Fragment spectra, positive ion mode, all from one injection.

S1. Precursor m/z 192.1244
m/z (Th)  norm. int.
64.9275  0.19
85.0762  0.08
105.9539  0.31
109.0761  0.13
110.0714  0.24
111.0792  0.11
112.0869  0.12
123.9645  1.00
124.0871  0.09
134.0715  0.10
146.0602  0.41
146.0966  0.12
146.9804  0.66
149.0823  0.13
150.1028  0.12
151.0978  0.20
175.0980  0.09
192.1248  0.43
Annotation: Tentative composition C9H14N5+. Some main peaks are unassigned, so the spectrum may be mixed. Retention time: 4.6 min.

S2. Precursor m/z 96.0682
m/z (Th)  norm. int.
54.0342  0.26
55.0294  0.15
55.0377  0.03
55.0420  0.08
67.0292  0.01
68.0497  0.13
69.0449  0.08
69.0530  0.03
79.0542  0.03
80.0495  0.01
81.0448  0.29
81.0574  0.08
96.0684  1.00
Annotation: Small ions: 81.0448 C4H5N2+, 80.0495 C5H6N+, 69.0449 C3H5N2+, 68.0497 C4H6N+, 67.0292 C3H3N2+, 55.0294 C2H3N2+, 54.0342 C3H4N+. No confident formula. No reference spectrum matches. Retention time: 4.6 min.

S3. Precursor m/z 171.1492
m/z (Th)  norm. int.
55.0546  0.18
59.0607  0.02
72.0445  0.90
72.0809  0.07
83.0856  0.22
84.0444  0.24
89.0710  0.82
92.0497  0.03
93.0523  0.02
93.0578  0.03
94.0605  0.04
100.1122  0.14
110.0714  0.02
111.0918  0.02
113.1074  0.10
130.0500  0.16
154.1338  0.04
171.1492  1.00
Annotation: C9H19N2O+; most likely C9H18N2O as [M+H]+. No structure assigned. Retention time: 4.6 min.
Structure candidates for C9H18N2O [M+H]+, most likely first: 3-Cyclohexyl-1,1-dimethylurea, CN(C)C(=O)NC1CCCCC1, p=0.27 | none of these, p=0.73
Peak assignments: 55.0546 = C4H7+ | 72.0445 = C3H6NO+ | 72.0809 = C4H10N+ | 83.0856 = C6H11+ | 84.0444 = C4H6NO+ | 89.0710 = C3H9N2O+ | 100.1122 = C6H14N+ | 113.1074 = C6H13N2+ | 171.1492 = C9H19N2O+ precursor

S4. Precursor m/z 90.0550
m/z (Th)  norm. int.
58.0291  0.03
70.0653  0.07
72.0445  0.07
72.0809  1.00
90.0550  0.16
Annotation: The ion is C3H8NO2+. Some main peaks are unassigned, so the spectrum may be mixed. Retention time: 4.6 min.

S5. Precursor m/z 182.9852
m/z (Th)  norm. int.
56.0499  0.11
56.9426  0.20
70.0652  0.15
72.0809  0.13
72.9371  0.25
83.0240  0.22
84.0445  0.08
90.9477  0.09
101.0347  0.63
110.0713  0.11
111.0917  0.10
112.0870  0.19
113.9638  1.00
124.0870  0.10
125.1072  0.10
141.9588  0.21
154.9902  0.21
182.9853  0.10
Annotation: Probably not a sample metabolite as such: iron adduct ion, FeC5H7N2O2+. Retention time: 4.6 min.

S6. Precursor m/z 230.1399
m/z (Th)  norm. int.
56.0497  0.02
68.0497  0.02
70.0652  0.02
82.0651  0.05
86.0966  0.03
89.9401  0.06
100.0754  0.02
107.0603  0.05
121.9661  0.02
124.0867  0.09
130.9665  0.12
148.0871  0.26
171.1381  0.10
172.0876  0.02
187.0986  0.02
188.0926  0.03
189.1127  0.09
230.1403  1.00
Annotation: Tentative composition C12H16N5+. Retention time: 4.7 min.
Peak assignments: 56.0497 = C3H6N+ | 68.0497 = C4H6N+ | 70.0652 = C4H8N+ | 82.0651 = C5H8N+ | 86.0966 = C5H12N+ | 107.0603 = C6H7N2+ | 124.0867 = C6H10N3+ | 148.0871 = C8H10N3+ | 172.0876 = C10H10N3+ | 187.0986 = C10H11N4+ | 188.0926 = C9H10N5+ | 189.1127 = C10H13N4+ | 230.1403 = C12H16N5+ precursor

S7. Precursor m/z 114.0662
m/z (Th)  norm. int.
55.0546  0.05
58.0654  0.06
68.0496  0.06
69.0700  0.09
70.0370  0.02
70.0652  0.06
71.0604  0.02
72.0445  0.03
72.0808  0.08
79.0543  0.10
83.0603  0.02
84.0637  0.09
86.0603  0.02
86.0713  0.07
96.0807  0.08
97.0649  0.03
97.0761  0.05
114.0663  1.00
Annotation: C4H8N3O+; most likely C4H7N3O as [M+H]+. No structure assigned. Retention time: 4.7 min.

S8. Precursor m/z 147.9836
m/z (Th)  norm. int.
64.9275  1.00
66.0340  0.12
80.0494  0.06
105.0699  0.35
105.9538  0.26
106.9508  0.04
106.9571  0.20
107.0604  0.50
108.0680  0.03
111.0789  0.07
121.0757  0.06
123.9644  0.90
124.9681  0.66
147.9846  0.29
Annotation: Likely inorganic or metal-containing ion. Retention time: 4.7 min.

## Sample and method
MS platform: Q Exactive
Method: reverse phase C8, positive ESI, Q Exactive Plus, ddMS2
Run type: blank
Project: Mice GIMap Large-Intestine Positive
